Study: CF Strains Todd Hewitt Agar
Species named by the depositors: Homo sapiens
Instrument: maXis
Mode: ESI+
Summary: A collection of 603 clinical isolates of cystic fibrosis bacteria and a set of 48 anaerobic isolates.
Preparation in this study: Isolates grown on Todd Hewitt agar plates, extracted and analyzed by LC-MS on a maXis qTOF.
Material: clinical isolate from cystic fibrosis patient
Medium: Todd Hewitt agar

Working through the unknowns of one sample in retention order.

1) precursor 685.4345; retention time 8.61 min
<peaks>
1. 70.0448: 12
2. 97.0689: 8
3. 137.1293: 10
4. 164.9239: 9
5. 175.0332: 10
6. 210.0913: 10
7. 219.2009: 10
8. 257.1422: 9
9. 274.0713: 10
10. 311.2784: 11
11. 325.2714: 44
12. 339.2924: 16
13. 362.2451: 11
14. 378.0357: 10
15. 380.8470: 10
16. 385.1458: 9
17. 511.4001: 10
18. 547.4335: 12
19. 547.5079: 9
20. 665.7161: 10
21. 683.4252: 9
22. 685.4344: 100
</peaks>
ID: Composition C42H63NaO4P+; not identified further. Another ion of the same compound would help confirm this.

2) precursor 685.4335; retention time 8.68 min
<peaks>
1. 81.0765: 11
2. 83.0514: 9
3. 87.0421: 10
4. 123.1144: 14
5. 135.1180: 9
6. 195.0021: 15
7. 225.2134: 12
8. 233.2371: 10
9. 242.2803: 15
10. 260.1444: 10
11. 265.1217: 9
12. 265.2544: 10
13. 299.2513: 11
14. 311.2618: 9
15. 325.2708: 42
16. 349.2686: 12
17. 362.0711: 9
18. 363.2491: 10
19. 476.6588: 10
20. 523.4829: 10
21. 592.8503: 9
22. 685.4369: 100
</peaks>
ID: Composition C42H63NaO4P+; not identified further. Another ion of the same compound would help confirm this.

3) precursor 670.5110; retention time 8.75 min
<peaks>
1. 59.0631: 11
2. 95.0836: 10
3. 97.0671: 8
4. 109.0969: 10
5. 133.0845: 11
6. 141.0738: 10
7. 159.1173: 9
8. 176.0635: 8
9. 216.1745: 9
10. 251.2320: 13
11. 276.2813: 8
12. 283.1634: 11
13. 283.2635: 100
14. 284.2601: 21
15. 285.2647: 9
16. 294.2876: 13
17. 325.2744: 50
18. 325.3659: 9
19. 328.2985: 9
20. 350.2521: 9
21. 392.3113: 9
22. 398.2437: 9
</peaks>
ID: Small ions: 159.1173 C12H15+. Formula: undetermined. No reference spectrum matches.

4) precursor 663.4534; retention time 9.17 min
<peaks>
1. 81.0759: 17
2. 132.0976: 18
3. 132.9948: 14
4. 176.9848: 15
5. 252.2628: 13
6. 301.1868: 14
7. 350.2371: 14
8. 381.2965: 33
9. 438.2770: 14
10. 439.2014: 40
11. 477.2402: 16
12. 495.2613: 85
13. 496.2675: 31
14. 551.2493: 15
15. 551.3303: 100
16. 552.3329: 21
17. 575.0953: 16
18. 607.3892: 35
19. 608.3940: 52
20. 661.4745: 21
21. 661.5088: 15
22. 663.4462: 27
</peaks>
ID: Ion C42H64O4P+, likely [M+H]+ of C42H63O4P; structure open.

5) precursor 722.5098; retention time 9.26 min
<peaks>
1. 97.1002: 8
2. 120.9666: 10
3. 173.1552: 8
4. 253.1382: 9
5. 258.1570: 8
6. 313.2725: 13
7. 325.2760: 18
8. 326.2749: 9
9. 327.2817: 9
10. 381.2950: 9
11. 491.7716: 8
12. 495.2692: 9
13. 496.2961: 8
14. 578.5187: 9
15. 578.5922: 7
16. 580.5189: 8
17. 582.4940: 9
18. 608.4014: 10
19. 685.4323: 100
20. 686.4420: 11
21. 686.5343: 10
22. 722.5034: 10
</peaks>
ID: Best ion formula, uncertain: C39H74NNaO7P+. Another ion of the same compound would help confirm this. Much of the strong signal is not assigned to this ion.

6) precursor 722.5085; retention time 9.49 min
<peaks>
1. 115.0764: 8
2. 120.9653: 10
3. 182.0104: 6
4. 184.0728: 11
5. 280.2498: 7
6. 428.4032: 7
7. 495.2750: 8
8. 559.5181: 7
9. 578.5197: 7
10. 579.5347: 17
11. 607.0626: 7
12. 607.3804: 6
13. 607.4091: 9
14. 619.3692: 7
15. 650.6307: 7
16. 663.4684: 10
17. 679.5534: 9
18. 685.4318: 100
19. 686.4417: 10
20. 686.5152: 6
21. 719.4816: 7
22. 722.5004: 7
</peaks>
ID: Best ion formula, uncertain: C39H74NNaO7P+. Another ion of the same compound would help confirm this. Much of the strong signal is not assigned to this ion.

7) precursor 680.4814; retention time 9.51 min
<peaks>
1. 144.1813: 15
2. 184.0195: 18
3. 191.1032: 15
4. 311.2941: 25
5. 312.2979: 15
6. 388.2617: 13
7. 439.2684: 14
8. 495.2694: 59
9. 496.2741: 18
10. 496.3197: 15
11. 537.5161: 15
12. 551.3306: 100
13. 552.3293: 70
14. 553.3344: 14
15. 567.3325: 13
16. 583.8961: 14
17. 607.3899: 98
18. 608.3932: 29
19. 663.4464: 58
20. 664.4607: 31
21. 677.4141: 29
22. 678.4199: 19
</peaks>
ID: Tentatively Tris(2,4-di-tert-butylphenyl)phosphate, CC(C)(C)c1ccc(OP(=O)(Oc2ccc(C(C)(C)C)cc2C(C)(C)C)Oc2ccc(C(C)(C)C)cc2C(C)(C)C)c(C(C)(C)C)c1 or a related isomer (C42H63O4P, [M+NH4]+).

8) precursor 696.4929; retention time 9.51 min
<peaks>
1. 111.1149: 18
2. 115.0715: 11
3. 120.9622: 20
4. 120.9802: 11
5. 132.1046: 12
6. 139.1090: 16 (C7H16NaO+)
7. 149.1331: 18 (C11H17+)
8. 161.1345: 10
9. 164.0080: 23 (C2H8NNaO4P+)
10. 278.2837: 11 (C19H36N+)
11. 311.2950: 61 (C20H39O2+)
12. 325.2733: 100 (C20H37O3+)
13. 326.3164: 10
14. 339.2926: 13
15. 341.2607: 11
16. 376.2598: 19
17. 427.2183: 14 (C20H37NaO6P+)
18. 493.0909: 12
19. 607.4112: 12
20. 653.4559: 23
21. 654.4479: 13 (C34H66NNaO7P+ loss of C3H6)
22. 696.4923: 10 (C37H72NNaO7P+ precursor)
</peaks>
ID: Best ion formula, uncertain: C37H72NNaO7P+. Another ion of the same compound would help confirm this. Confidence 0.68.

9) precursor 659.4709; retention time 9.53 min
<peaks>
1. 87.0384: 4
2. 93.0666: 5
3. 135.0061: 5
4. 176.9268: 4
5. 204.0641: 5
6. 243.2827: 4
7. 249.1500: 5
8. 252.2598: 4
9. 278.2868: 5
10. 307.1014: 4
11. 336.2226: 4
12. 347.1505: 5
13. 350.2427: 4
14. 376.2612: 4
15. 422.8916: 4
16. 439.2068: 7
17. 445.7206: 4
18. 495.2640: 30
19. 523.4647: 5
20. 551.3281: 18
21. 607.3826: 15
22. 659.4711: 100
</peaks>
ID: Best ion formula, uncertain: C34H68NaO10+. Another ion of the same compound would help confirm this.

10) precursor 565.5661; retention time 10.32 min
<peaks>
1. 134.9989: 12
2. 162.0490: 15
3. 167.0751: 11
4. 176.8101: 11
5. 184.8886: 11
6. 279.1558: 11
7. 281.2938: 40 (C18H37N2+)
8. 282.2781: 92 (C18H36NO+)
9. 283.0219: 11
10. 283.2784: 34
11. 284.2942: 16 (C18H38NO+)
12. 296.0201: 12
13. 299.3014: 14
14. 300.3108: 12
15. 309.3219: 19
16. 310.3120: 100 (C20H40NO+)
17. 311.2580: 12
18. 311.3073: 30 (C19H39N2O+)
19. 363.3047: 12
20. 563.3668: 19
21. 563.3771: 11
22. 565.5665: 12 (C36H73N2O2+ precursor)
</peaks>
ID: Best ion formula, uncertain: C36H73N2O2+. Confidence 0.69.
Candidates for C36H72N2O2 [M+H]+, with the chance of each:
- N-[2-(hexadecanoylamino)ethyl]octadecanamide, CCCCCCCCCCCCCCCCCC(=O)NCCNC(=O)CCCCCCCCCCCCCCC 0.21
- N-[4-(hexadecanoylamino)butyl]hexadecanamide, CCCCCCCCCCCCCCCC(=O)NCCCCNC(=O)CCCCCCCCCCCCCCC 0.05
- something else 0.74

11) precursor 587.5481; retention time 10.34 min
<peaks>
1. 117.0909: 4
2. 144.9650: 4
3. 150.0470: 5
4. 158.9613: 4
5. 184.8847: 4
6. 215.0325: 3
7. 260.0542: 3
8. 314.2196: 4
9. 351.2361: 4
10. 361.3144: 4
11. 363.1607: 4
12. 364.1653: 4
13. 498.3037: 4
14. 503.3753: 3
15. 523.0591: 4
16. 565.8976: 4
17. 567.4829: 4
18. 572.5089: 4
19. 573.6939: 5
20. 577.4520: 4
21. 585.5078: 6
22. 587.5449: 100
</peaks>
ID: Best ion formula, uncertain: C36H72N2NaO2+. Another ion of the same compound would help confirm this.

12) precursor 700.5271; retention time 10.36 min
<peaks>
1. 80.9453: 18
2. 120.9638: 17
3. 121.1000: 17 (C9H13+)
4. 161.0208: 18 (C2H10O6P+)
5. 164.0100: 25 (C4H7NO4P+)
6. 175.1463: 22 (C13H19+)
7. 177.0717: 17
8. 192.9542: 16 (C4H2O7P+)
9. 252.2514: 16
10. 273.2622: 24
11. 280.2999: 17 (C19H38N+)
12. 316.9931: 16
13. 325.2748: 100
14. 326.2757: 25
15. 339.2859: 19 (C21H39O3+)
16. 376.2580: 44 (C19H39NO4P+)
17. 377.2607: 18
18. 385.2121: 16
19. 419.0410: 20
20. 563.5051: 31 (C36H67O4+)
21. 698.4404: 17
22. 698.9530: 26
</peaks>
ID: Best ion formula, uncertain: C39H75NO7P+. Confidence 0.71.

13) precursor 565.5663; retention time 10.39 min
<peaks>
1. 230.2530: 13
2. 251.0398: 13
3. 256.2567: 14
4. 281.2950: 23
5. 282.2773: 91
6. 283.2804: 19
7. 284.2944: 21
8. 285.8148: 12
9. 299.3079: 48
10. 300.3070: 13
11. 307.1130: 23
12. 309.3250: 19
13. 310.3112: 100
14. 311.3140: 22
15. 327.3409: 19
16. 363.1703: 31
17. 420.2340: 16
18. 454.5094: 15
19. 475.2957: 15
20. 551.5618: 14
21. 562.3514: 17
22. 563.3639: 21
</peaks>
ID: Best ion formula, uncertain: C36H73N2O2+.

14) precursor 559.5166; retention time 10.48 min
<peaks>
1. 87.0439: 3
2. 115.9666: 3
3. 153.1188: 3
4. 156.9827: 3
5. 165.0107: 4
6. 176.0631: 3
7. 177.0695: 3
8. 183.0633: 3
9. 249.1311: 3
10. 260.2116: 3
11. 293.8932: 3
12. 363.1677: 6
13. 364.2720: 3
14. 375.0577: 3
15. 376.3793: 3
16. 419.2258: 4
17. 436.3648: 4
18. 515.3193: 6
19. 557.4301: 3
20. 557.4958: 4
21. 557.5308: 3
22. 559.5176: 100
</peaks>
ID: Best ion formula, uncertain: C34H68N2NaO2+. Another ion of the same compound would help confirm this.

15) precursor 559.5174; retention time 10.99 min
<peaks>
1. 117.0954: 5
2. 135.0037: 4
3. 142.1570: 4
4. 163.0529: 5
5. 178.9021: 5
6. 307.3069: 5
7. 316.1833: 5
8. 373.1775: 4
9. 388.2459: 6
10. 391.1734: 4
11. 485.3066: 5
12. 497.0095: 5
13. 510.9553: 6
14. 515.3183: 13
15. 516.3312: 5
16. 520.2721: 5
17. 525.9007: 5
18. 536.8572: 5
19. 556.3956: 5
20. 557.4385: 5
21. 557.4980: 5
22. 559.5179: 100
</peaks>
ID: Best ion formula, uncertain: C34H68N2NaO2+. Another ion of the same compound would help confirm this.

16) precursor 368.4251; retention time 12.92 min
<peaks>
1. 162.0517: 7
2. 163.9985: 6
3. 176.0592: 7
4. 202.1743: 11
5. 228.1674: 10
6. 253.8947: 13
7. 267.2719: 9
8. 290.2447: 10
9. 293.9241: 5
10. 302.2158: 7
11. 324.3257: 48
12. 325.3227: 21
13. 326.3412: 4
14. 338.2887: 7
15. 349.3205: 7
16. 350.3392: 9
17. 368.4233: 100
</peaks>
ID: Best ion formula, uncertain: C25H54N+. This scan alone may not settle the call.
